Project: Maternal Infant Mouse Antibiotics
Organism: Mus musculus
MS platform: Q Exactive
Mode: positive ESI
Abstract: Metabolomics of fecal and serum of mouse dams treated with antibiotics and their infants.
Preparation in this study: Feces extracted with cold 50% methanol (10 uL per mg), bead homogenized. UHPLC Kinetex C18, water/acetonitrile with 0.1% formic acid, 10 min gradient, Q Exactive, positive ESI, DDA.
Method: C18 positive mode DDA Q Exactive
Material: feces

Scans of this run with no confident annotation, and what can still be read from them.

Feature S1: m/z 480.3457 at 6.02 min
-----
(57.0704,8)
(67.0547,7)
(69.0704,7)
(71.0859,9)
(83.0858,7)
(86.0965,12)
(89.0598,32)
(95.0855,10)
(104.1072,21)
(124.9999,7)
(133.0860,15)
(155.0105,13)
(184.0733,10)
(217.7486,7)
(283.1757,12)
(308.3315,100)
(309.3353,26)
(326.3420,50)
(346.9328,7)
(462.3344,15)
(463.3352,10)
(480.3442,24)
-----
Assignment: Likely formula C24H50NO6P ([M+H]+, ion C24H51NO6P+). A better scan would help confirm this.

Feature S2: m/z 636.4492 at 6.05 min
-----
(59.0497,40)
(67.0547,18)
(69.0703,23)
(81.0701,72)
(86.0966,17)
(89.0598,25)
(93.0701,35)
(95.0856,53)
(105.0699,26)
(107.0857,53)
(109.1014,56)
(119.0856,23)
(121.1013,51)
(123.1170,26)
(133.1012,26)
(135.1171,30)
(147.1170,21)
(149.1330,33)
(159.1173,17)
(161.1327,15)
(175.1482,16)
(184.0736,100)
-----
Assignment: Low-mass fragments fit 109.1014 C8H13+, 95.0856 C7H11+, 81.0701 C6H9+.

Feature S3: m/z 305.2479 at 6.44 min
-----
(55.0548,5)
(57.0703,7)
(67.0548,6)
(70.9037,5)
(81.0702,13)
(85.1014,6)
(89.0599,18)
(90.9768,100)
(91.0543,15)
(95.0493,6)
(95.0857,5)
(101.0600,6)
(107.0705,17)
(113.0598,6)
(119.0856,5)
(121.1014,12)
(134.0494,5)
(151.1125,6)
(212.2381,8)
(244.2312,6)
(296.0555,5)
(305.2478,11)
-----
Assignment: Ion formula probably C20H33O2+. Some main peaks are unassigned, so the spectrum may be mixed.

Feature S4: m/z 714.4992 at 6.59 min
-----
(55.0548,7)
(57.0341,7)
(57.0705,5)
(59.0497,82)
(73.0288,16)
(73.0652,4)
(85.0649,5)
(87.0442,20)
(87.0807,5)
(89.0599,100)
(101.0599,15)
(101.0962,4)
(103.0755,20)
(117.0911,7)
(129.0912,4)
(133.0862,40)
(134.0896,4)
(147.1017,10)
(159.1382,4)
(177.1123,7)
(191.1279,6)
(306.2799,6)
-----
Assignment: Fragment formulas: 133.0862 C6H13O3+, 89.0599 C4H9O2+, 59.0497 C3H7O+. Likely formula C35H68O13 ([M+NH4]+, ion C35H72NO13+).

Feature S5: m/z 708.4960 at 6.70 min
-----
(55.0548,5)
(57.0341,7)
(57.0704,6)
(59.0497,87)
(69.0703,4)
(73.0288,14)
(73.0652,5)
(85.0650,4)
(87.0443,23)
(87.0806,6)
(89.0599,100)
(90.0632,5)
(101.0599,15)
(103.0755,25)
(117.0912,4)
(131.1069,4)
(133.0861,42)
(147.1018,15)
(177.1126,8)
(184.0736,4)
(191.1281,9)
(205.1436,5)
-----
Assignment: Ion formula probably C38H72NNaO7P+. This ion alone may not settle the call.

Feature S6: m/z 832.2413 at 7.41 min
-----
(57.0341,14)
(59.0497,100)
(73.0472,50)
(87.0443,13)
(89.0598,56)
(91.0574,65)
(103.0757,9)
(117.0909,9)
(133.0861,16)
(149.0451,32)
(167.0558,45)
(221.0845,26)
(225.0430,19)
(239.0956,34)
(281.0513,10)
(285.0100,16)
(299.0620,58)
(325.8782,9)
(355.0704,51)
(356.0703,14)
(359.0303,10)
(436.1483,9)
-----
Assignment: Reads as siloxane background ion. A better scan would help confirm this.

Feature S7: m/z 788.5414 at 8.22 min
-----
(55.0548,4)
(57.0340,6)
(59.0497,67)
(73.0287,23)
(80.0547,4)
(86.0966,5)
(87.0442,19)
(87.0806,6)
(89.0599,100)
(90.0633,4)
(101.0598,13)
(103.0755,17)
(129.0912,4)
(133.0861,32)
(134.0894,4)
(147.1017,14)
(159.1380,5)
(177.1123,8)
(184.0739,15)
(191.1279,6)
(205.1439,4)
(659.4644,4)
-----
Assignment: Low-mass fragments fit 133.0861 C6H13O3+, 89.0599 C4H9O2+, 59.0497 C3H7O+. Commonly read as 133.0861 (polyethylene glycol unit), 89.0599 (polyethylene glycol unit), though other structures fit.

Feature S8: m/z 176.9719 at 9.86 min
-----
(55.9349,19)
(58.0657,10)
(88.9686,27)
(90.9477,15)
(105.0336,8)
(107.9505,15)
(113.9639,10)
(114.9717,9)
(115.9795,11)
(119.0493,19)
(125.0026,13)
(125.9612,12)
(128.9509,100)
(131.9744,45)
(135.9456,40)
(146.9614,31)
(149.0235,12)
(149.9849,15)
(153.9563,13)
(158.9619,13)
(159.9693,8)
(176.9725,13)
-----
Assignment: Reads as inorganic or metal-containing ion.
